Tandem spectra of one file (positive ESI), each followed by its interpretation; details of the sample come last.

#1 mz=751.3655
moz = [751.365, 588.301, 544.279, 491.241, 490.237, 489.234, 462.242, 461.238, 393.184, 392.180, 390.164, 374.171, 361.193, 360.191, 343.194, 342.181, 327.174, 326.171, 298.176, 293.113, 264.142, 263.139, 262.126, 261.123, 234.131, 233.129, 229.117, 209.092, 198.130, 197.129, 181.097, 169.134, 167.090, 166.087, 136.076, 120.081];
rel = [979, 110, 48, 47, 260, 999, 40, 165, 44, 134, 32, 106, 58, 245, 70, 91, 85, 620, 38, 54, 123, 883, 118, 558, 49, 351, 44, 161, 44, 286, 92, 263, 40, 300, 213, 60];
ion = ["C38H51N6O10+ precursor", "", "", "", "", "", "", "", "", "", "", "", "", "", "", "", "", "", "", "", "", "C14H19N2O3+", "", "C14H17N2O3+", "", "C13H17N2O2+", "", "C10H13N2O3+", "", "C10H17N2O2+", "C9H13N2O2+", "C9H17N2O+", "", "C9H12NO2+", "C8H10NO+", "C8H10N+"]
ID: Likely CC(C)C(NC(=O)C1CCCN1C(=O)C(N)Cc1ccc(O)cc1)C(=O)NC(CCC(=O)O)C(=O)N1CCCC1C(=O)NC(Cc1ccccc1)C(=O)O or a close isomer (C38H50N6O10, [M+H]+). Likely class: Carboxylic acids and derivatives. (p = 0.78). Eluted at 3.7 min.
Candidates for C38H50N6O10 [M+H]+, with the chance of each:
CC(C)C(NC(=O)C1CCCN1C(=O)C(N)Cc1ccc(O)cc1)C(=O)NC(CCC(=O)O)C(=O)N1CCCC1C(=O)NC(Cc1ccccc1)C(=O)O (0.78)
none of these (0.22)

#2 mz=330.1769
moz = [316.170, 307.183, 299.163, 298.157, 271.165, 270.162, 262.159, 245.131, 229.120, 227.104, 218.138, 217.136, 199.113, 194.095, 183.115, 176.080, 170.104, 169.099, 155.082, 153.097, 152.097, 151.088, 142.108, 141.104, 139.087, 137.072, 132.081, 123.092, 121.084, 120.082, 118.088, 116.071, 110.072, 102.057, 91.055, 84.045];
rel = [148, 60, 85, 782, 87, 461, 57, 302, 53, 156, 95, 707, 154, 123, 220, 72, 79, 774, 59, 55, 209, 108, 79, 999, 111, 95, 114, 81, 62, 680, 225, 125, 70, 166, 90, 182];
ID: Fragments with one fitting formula: 141.104 C7H13N2O+, 123.092 C7H11N2+, 118.088 C5H12NO2+, 116.071 C5H10NO2+, 102.057 C4H8NO2+, 84.045 C4H6NO+. Often a marker: 84.045 (glutamate or glutamine fragment); isomers are possible. Eluted at 3.6 min.

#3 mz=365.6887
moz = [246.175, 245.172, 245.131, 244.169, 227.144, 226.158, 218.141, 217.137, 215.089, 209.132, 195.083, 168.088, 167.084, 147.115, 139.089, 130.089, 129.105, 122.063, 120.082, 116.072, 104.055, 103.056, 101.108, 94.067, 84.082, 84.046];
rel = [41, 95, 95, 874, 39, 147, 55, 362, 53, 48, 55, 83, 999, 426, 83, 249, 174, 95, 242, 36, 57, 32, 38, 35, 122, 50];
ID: Fragments with one fitting formula: 84.082 C5H10N+, 84.046 C4H6NO+. Eluted at 3.5 min.

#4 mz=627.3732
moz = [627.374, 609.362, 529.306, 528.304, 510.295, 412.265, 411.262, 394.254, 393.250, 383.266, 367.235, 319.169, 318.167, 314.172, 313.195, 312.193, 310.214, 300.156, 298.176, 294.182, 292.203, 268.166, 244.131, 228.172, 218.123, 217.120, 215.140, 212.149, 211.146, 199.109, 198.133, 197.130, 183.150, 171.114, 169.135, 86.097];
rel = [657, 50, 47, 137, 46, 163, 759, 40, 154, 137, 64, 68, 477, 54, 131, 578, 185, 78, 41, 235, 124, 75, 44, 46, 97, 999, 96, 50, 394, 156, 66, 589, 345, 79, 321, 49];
ion = ["C29H51N6O9+ precursor", "C29H49N6O8+ loss of H2O", "", "C24H42N5O8+ loss of C5H9NO", "C24H40N5O7+ loss of C5H11NO2", "", "", "", "", "", "", "", "", "", "", "", "", "C13H22N3O5+", "C14H24N3O4+", "C15H24N3O3+", "", "C13H22N3O3+", "", "", "", "", "C10H19N2O3+", "", "C11H19N2O2+", "C9H15N2O3+", "", "C10H17N2O2+", "C10H19N2O+", "C8H15N2O2+", "C9H17N2O+", "C5H12N+"]
ID: Tentatively CCC(C)C(NC(=O)C1CCCN1C(=O)C(N)C(C)C)C(=O)NC(C(=O)N1CCCC1C(=O)NC(C(=O)O)C(C)O)C(C)O or a related isomer (C29H50N6O9, [M+H]+). (p = 0.52). Eluted at 2.8 min.
Candidates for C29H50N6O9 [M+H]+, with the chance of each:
CCC(C)C(NC(=O)C1CCCN1C(=O)C(N)C(C)C)C(=O)NC(C(=O)N1CCCC1C(=O)NC(C(=O)O)C(C)O)C(C)O (0.38)
CC(C)CC(NC(=O)C1CCCN1C(=O)C(N)C(C)C)C(=O)NC(C(=O)N1CCCC1C(=O)NC(C(=O)O)C(C)O)C(C)O (in silico) (0.04)
none of these (0.58)

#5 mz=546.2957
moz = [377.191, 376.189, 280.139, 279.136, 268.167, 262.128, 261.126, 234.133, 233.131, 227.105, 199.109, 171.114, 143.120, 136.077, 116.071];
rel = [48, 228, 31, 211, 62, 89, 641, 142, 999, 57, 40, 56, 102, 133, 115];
ion = ["", "", "", "", "", "", "", "", "", "", "", "C8H15N2O2+", "C7H15N2O+", "C8H10NO+", "C5H10NO2+"]
ID: Tentatively CC(N)C(=O)NC(C(=O)N1CCCC1C(=O)NC(Cc1ccc(O)cc1)C(=O)N1CCCC1C(=O)O)C(C)C or a related isomer (C27H39N5O7, [M+H]+). Likely class: Polypeptides. (p = 0.64). Eluted at 3.1 min.
Candidates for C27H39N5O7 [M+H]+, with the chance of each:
CC(N)C(=O)NC(C(=O)N1CCCC1C(=O)NC(Cc1ccc(O)cc1)C(=O)N1CCCC1C(=O)O)C(C)C (0.64)
none of these (0.36)

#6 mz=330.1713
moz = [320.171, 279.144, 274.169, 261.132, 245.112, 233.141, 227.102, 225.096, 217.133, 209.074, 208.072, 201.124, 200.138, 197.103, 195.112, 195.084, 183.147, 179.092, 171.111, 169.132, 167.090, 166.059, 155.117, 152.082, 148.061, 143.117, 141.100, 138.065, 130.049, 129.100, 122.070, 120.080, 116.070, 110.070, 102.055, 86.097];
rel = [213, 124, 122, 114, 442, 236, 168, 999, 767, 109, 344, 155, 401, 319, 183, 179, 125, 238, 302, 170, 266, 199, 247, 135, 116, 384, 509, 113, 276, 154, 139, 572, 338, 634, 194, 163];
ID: Fragments with one fitting formula: 116.070 C5H10NO2+, 102.055 C4H8NO2+, 86.097 C5H12N+. Often a marker: 86.097 (leucine or isoleucine immonium); isomers are possible. Eluted at 3.4 min.

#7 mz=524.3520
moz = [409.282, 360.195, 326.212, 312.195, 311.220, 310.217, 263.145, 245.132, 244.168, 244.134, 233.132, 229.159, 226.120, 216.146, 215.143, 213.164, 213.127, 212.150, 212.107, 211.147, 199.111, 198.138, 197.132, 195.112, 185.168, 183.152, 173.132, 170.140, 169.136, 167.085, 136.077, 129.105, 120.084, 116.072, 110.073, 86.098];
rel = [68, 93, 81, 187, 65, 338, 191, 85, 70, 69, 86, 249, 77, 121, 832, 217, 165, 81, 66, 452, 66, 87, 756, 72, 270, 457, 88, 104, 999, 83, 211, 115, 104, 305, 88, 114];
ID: Fragments with one fitting formula: 116.072 C5H10NO2+, 86.098 C5H12N+. Eluted at 3.5 min.

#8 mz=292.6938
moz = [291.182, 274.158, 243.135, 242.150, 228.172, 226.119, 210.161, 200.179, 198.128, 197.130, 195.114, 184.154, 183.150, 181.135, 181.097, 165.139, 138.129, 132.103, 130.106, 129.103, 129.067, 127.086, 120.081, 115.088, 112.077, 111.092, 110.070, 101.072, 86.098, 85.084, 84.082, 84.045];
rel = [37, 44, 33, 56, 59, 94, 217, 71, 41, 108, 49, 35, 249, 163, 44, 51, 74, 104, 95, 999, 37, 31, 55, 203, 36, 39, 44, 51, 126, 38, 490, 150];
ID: Fragments with one fitting formula: 86.098 C5H12N+, 84.082 C5H10N+, 84.045 C4H6NO+. Often a marker: 84.082 (lysine or pipecolate immonium); isomers are possible. Eluted at 3.0 min.

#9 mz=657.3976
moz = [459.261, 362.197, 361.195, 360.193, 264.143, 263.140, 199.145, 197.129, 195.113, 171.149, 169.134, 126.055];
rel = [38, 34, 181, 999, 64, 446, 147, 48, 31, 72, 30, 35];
ion = ["", "", "", "", "", "C14H19N2O3+", "C10H19N2O2+", "C10H17N2O2+", "", "C9H19N2O+", "", ""]
ID: Likely CC(C)C(N)C(=O)NC(C(=O)NC(C(=O)N1CCCC1C(=O)N1CCCC1C(=O)NC(Cc1ccccc1)C(=O)O)C(C)C)C(C)C or a close isomer (C34H52N6O7, [M+H]+). Likely class: Polypeptides. (p = 0.72). Eluted at 3.9 min.
Candidates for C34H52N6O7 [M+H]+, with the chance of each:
CC(C)C(N)C(=O)NC(C(=O)NC(C(=O)N1CCCC1C(=O)N1CCCC1C(=O)NC(Cc1ccccc1)C(=O)O)C(C)C)C(C)C (0.72)
none of these (0.28)

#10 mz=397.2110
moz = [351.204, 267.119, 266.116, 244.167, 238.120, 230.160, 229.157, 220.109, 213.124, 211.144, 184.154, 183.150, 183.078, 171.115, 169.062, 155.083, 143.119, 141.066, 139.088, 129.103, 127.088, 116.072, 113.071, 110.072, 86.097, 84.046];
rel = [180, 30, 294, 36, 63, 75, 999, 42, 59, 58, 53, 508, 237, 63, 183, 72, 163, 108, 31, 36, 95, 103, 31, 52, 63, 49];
ion = ["C17H27N4O4+ loss of CH2O2", "", "", "", "C11H16N3O3+ loss of C7H13NO3", "", "", "C11H14N3O2+ loss of C7H15NO4", "C10H17N2O3+ loss of C8H12N2O3", "C11H19N2O2+ loss of C7H10N2O4", "", "C10H19N2O+", "C8H11N2O3+", "C8H15N2O2+", "C7H9N2O3+", "C7H11N2O2+", "C7H15N2O+", "C6H9N2O2+", "", "", "C6H11N2O+", "C5H10NO2+", "", "C5H8N3+", "C5H12N+", "C4H6NO+"]
ID: Ion C18H29N4O6+, likely [M+H]+ of C18H28N4O6; structure open. This scan alone may not settle the call. (p = 0.81). Eluted at 3.0 min.

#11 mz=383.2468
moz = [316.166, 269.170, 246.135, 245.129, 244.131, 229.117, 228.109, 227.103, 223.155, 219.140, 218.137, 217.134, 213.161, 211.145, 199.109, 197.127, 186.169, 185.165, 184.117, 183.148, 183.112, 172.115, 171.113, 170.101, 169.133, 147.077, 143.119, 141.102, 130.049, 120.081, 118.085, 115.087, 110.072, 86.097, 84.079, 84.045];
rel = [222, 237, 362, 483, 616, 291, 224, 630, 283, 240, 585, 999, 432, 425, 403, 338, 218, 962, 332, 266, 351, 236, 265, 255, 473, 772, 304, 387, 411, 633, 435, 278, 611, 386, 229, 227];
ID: Fragments with one fitting formula: 118.085 C5H12NO2+, 115.087 C5H11N2O+, 86.097 C5H12N+, 84.079 C5H10N+, 84.045 C4H6NO+. Often a marker: 86.097 (leucine or isoleucine immonium), 84.079 (lysine or pipecolate immonium), 84.045 (glutamate or glutamine fragment); isomers are possible. Eluted at 3.7 min.

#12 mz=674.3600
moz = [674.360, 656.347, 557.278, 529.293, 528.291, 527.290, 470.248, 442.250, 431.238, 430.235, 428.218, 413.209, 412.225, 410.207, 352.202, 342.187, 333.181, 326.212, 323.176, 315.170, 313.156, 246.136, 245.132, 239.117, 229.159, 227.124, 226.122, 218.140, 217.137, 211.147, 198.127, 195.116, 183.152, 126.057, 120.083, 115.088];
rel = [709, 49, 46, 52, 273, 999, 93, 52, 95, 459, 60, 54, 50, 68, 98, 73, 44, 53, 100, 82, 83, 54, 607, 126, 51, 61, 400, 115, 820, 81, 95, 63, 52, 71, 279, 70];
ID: Fragments with one fitting formula: 126.057 C6H8NO2+, 115.088 C5H11N2O+. Eluted at 3.4 min.

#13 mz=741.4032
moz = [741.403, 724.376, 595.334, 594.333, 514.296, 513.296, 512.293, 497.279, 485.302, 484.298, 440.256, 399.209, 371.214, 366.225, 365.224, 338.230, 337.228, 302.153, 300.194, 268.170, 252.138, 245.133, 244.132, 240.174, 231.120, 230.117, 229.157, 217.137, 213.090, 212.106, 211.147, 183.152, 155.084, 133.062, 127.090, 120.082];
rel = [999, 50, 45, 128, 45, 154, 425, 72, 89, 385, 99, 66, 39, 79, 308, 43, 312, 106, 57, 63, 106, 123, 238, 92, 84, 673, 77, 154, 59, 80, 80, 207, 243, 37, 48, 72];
ion = ["", "", "", "", "", "", "", "", "", "", "", "", "", "", "", "", "", "", "", "C18H22NO+", "C17H18NO+", "", "", "C17H22N+", "", "", "", "", "", "C14H14NO+", "C16H19+", "", "C12H11+", "C4H9N2O3+", "", "C8H10N+"]
ID: Tentatively CCC(C)C(NC(=O)C1CCCN1C(=O)CNC(=O)C1CCCN1C(=O)C(N)Cc1ccccc1)C(=O)N1CCCC1C(=O)NC(CC(N)=O)C(=O)O or a related isomer (C36H52N8O9, [M+H]+). (p = 0.51). Eluted at 3.4 min.
Candidates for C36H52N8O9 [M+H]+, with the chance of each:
CCC(C)C(NC(=O)C1CCCN1C(=O)CNC(=O)C1CCCN1C(=O)C(N)Cc1ccccc1)C(=O)N1CCCC1C(=O)NC(CC(N)=O)C(=O)O (0.15)
none of these (0.85)

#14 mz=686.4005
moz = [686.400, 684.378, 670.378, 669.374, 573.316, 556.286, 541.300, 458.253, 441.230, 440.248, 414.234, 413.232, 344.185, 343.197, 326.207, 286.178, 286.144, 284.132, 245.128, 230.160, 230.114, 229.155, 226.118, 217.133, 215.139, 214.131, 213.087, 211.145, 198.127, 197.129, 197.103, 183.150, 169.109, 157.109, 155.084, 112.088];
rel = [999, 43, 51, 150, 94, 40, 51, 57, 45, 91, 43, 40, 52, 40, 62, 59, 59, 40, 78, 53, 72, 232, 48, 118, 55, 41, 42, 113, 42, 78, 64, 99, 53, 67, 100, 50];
ion = ["C33H52N9O7+ precursor", "", "", "C33H49N8O7+ loss of NH3", "", "", "", "", "", "", "", "", "", "", "", "", "", "", "", "", "", "C11H21N2O3+", "", "C13H17N2O+", "C10H19N2O3+", "", "", "C11H19N2O2+", "C14H16N+", "C10H17N2O2+", "", "C10H19N2O+", "C7H13N4O+", "C6H13N4O+", "C12H11+", ""]
ID: Tentatively CCC(C)C(NC(=O)C1CCCN1C(=O)C(Cc1ccccc1)NC(=O)C1CCCN1C(=O)CNC(=O)C(N)CCCNC(=N)N)C(=O)O or a related isomer (C33H51N9O7, [M+H]+). (p = 0.51). Eluted at 3.6 min.
Candidates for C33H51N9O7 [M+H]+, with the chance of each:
CCC(C)C(NC(=O)C1CCCN1C(=O)C(Cc1ccccc1)NC(=O)C1CCCN1C(=O)CNC(=O)C(N)CCCNC(=N)N)C(=O)O (0.26)
none of these (0.74)

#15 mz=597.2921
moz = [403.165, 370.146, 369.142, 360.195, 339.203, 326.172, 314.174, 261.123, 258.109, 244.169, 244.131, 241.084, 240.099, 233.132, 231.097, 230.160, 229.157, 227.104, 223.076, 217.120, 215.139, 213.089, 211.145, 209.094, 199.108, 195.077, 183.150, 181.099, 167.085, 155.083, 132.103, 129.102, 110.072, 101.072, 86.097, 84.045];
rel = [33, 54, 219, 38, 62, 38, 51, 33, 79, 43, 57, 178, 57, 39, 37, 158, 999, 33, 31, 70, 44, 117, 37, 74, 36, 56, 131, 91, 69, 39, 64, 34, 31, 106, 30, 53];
ion = ["", "", "C15H21N4O7+", "", "", "", "", "", "C10H16N3O5+", "C16H22NO+", "", "", "C10H14N3O4+", "", "", "", "", "", "", "", "C10H19N2O3+", "", "", "", "", "C9H11N2O3+", "C10H19N2O+", "C9H13N2O2+", "C13H11+", "", "C6H14NO2+", "", "", "C4H9N2O+", "", "C4H6NO+"]
ID: Ion C26H41N6O10+, likely [M+H]+ of C26H40N6O10; structure open. This scan alone may not settle the call. (p = 0.88). Eluted at 3.0 min.

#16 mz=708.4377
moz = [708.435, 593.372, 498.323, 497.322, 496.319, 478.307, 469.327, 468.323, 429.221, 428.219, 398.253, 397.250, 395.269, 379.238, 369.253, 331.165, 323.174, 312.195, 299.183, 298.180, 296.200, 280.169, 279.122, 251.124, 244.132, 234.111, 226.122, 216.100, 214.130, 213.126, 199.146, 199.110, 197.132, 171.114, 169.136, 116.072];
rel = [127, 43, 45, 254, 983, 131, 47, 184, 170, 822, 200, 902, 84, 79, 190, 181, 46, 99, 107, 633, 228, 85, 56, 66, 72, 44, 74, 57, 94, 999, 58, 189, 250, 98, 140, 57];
ion = ["C34H58N7O9+ precursor", "", "", "", "", "", "", "", "", "", "", "C24H33N2O3+", "", "", "", "", "", "", "", "", "", "", "", "", "", "", "C15H16NO+", "", "", "C15H17O+", "", "", "C15H17+", "C8H15N2O2+", "", "C5H10NO2+"]
ID: Likely CC(C)C(NC(=O)C(NC(=O)C1CCCN1C(=O)C(N)C(C)O)C(C)C)C(=O)NC(C(=O)N1CCCC1C(=O)N1CCCC1C(=O)O)C(C)C or a close isomer (C34H57N7O9, [M+H]+). Likely class: Polypeptides. This scan alone may not settle the call. (p = 0.73). Eluted at 3.2 min.
Candidates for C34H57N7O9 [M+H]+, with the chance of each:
CC(C)C(NC(=O)C(NC(=O)C1CCCN1C(=O)C(N)C(C)O)C(C)C)C(=O)NC(C(=O)N1CCCC1C(=O)N1CCCC1C(=O)O)C(C)C (0.73)
none of these (0.27)

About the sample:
Source given for the study: environmental samples
MS platform: maXis
Preparation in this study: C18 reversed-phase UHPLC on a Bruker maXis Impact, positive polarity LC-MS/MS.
Study design: Bacteria isolated from several cave sites were profiled by untargeted LC-MS/MS metabolomics. Samples were run on multi-well plates together with blank and wash runs.
Sample: setting: cave; material: bacterial isolate
Dataset: Cave Bacteria Metabolic Profiling
Repository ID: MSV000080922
